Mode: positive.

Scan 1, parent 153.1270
83.048:7 C5H7O+ (C5H10 lost);134.059:8;134.091:9;135.116:27 C10H15+ (H2O lost);135.925:6;137.029:8;153.126:100 C10H17O+ precursor
ID: [M+H]+ of C10H16O; best candidate, uncertain: Carveol, C=C(C)C1CC=C(C)C(O)C1. Estimated probability 0.52. It comes off at 370 s.
Candidates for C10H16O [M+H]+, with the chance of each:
- Carveol, C=C(C)C1CC=C(C)C(O)C1 (0.52)
- 2,3,5,6-tetramethylcyclohexa-1,5-dien-1-ol, CC1=C(C)C(O)=C(C)C(C)C1 (0.03)
- 4-ethyl-2,3-dimethylcyclohex-2-en-1-one, CCC1CCC(=O)C(C)=C1C (0.03)
- something else (0.42)

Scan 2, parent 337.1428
81.069:12 C6H9+;93.067:28;107.086:42 C8H11+;109.066:9;131.050:13;133.099:8;135.117:64 C10H15+;136.124:27;159.045:8;163.037:7;187.036:14;203.035:61;215.032:98 C12H7O4+ (C9H14 lost);216.034:12;229.047:10 C13H9O4+ (C8H12 lost);237.088:7 C16H13O2+ (C5H8O2 lost);243.068:9;257.078:13 C15H13O4+ (C6H8 lost);281.077:15;294.916:8;313.926:7;337.141:100 C21H21O4+ precursor
ID: Ion formula probably C21H21O4+. A better scan would help confirm this. Estimated probability 0.84. It comes off at 399 s.

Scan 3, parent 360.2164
93.070:8 C7H9+;94.071:11;97.072:8;107.085:12 C8H11+;109.101:11 C8H13+;135.116:55 C10H15+;136.122:10;153.127:100 C10H17O+;163.037:90 C9H7O3+ (C12H23NO lost);189.057:14;195.056:10;199.042:15;200.022:9;213.055:10;255.106:13;278.824:8;297.149:83 C19H21O3+ (C2H9NO lost);298.148:12;307.887:13;329.885:13;358.193:10;360.219:23 C21H30NO4+ precursor
ID: Ion formula probably C21H30NO4+. Estimated probability 0.63. It comes off at 367 s.

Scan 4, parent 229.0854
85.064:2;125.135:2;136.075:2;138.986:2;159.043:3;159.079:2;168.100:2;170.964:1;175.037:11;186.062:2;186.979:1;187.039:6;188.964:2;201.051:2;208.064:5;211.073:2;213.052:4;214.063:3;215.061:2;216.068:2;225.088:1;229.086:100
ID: Composition C14H13O3+; not identified further. It comes off at 363 s.

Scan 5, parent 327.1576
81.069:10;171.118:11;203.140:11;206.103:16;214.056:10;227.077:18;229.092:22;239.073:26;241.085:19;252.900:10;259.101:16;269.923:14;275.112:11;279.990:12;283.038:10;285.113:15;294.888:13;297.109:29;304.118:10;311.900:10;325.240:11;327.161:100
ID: Ion formula probably C20H23O4+. A better scan would help confirm this. It comes off at 384 s.

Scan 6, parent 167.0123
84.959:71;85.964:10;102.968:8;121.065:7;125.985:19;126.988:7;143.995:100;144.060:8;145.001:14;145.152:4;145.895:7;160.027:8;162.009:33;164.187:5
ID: Likely calcium adduct ion: CaC5H7N2O2+. A better scan would help confirm this. Estimated probability 0.83. It comes off at 387 s.

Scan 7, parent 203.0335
87.043:1;91.051:1;93.070:1;95.083:1;119.047:1;119.959:1;131.048:7 C9H7O+ (C2O3 lost);132.056:1;147.043:16 C9H7O2+ (C2O2 lost);148.047:2;148.082:1;159.044:7 C10H7O2+ (CO2 lost);168.058:1;175.011:1;175.036:2;176.980:1;181.950:1;193.060:1;193.983:1;203.034:100 C11H7O4+ precursor
ID: C11H7O4+; most likely C11H6O4 as [M+H]+. No structure assigned. Class: Coumarins and derivatives. A better scan would help confirm this. Estimated probability 0.93. It comes off at 401 s.
Candidates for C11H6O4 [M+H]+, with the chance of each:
- Bergaptol, O=c1ccc2c(O)c3ccoc3cc2o1 (0.09)
- Isobergaptol, O=c1ccc2c(O)cc3occc3c2o1 (0.08)
- O=c1ccc2cc3c(cc2o1)OC1OC31 (0.06)
- Heratomol, O=c1ccc2cc(O)c3occc3c2o1 (0.03)
- something else (0.74)

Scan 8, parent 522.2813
81.068:9 C6H9+;123.057:5;127.110:5 C8H15O+;137.129:7;203.035:6;225.793:6;263.239:13;337.271:100 C21H37O3+ (C3H8NO6P lost);338.278:26 C17H41NO3P+ (C7H4O6 lost);350.273:9;402.349:6;419.813:5;432.937:8;437.851:8;454.465:6;469.231:7 C24H38O7P+ (2 H2O + NH3 lost);469.664:7;488.593:5;493.033:8;498.999:6;507.495:6;522.281:6 C24H45NO9P+ precursor
ID: A weak lead: LPS 18:2, C24H44NO9P, [M+H]+. Estimated probability 0.58. It comes off at 399 s.

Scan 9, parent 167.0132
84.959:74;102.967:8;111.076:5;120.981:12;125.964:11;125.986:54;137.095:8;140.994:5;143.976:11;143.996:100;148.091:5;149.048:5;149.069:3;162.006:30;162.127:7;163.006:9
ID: Likely inorganic or metal-containing ion. Estimated probability 0.80. It comes off at 354 s.

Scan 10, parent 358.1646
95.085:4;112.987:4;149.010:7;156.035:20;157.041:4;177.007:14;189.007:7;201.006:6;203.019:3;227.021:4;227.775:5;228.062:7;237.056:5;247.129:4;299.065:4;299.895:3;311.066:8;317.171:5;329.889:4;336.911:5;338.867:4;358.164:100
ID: Ion formula probably C20H24NO5+. A better scan would help confirm this. It comes off at 373 s.

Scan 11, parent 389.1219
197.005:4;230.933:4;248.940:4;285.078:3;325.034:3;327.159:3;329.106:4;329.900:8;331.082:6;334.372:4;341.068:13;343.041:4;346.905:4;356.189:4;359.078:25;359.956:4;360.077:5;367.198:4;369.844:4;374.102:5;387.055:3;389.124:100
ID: Composition C20H21O8+; not identified further. A better scan would help confirm this. It comes off at 361 s.

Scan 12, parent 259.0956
121.102:4;135.114:4;161.062:6;184.052:4;189.054:8 C11H9O3+ (C4H6O lost);197.070:3;201.038:4;205.049:9 C11H9O4+ (C4H6 lost);210.948:4;217.046:5;227.068:5 C14H11O3+ (CH4O lost);229.049:33 C13H9O4+ (C2H6 lost);230.056:5;231.053:4;232.105:5;234.940:7;237.939:4;244.071:12;252.954:10;254.952:5;256.943:5;259.096:100 C15H15O4+ precursor
ID: Ion formula probably C15H15O4+. Estimated probability 0.87. It comes off at 373 s.
Candidates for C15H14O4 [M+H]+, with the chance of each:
- 5-Methoxyseselin, COc1cc2c(c3oc(=O)ccc13)C=CC(C)(C)O2 (0.10)
- Alloxanthoxyletin, COc1cc2oc(=O)ccc2c2c1C=CC(C)(C)O2 (0.05)
- something else (0.85)

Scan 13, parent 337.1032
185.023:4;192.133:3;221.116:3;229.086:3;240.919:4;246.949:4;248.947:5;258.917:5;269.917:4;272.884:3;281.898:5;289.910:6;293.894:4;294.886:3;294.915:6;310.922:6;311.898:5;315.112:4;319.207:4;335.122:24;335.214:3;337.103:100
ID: Ion formula probably C18H18NaO5+. This ion alone may not settle the call. It comes off at 380 s.

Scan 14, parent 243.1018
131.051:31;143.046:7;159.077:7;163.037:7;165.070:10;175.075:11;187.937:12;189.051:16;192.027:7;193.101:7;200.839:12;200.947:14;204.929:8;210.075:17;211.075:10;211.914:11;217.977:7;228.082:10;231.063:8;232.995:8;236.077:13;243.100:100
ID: Composition C15H15O3+; not identified further. A better scan would help confirm this. It comes off at 383 s.

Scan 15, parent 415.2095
94.085:9;101.074:7;119.084:100 C9H11+;129.057:7;135.082:22;270.041:7;281.135:10 C15H21O5+ (C9H10O lost);297.825:7;311.867:7;335.858:7;346.057:7;366.073:8;367.865:7;369.882:7;372.887:10;374.074:10;390.868:11;393.869:7;395.364:7;401.921:7;407.899:8;408.474:11
ID: C24H31O6+; most likely C24H30O6 as [M+H]+. No structure assigned. A better scan would help confirm this. Estimated probability 0.73. It comes off at 366 s.

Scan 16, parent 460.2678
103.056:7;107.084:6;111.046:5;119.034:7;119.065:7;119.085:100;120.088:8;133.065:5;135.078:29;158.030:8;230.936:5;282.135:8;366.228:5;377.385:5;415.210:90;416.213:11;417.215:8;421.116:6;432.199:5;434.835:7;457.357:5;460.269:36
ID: Neutral losses: C2H7N to 415.210. Low-mass fragments fit 119.085 C9H11+. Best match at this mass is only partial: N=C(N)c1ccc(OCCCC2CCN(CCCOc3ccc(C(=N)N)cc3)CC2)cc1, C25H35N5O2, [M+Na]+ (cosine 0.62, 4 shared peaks). It comes off at 365 s.

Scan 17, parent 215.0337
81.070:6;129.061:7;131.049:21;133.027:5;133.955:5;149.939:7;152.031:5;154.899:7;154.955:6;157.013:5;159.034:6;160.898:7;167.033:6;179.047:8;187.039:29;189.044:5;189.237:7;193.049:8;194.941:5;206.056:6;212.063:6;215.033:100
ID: Ion formula probably C12H7O4+. It comes off at 401 s.

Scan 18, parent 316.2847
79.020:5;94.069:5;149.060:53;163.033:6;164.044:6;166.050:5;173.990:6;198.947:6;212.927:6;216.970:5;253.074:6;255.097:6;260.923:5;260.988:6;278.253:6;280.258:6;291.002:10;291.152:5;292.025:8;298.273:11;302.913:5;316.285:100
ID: Ion formula probably C18H38NO3+. It comes off at 359 s.

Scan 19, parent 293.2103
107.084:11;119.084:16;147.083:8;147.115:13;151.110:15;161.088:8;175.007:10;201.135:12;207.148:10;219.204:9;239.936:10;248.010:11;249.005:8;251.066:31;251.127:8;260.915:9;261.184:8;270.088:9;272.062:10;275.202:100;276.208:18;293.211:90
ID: Composition C18H29O3+; not identified further. It comes off at 386 s.

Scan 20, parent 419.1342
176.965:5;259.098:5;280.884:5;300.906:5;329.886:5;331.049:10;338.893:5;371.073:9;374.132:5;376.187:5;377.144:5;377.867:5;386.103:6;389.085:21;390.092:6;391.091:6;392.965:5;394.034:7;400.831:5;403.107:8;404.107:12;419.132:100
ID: Ion formula probably C21H23O9+. It comes off at 378 s.

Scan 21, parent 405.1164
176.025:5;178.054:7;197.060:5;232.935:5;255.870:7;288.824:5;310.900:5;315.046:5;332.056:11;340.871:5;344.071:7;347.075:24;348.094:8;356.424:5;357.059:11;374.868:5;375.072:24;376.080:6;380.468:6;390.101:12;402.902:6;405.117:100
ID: Composition C20H21O9+; not identified further. A better scan would help confirm this. It comes off at 356 s.

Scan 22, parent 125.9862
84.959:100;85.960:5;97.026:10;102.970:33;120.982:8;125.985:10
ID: Likely calcium adduct ion: CaC3H4NO2+. Estimated probability 0.89. It comes off at 377 s.

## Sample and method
Source: Citrus sinensis
Acquired on: maXis 4G
Preparation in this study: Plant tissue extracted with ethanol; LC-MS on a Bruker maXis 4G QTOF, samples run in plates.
Study design: Citrus trees in groves affected by huanglongbing (HLB, citrus greening) were sampled for leaves, roots and budwood, and extracted with ethanol for untargeted metabolomics. The design compares tissues and disease ratings across rootstocks, scions and groves.
Hlb disease rating: 4.5
Genotype: rootstock: 897 (Cleo x Flying Dragon Trifoliate)
Health: Sick
Material: Budwood
Strain: Ruby Red
Data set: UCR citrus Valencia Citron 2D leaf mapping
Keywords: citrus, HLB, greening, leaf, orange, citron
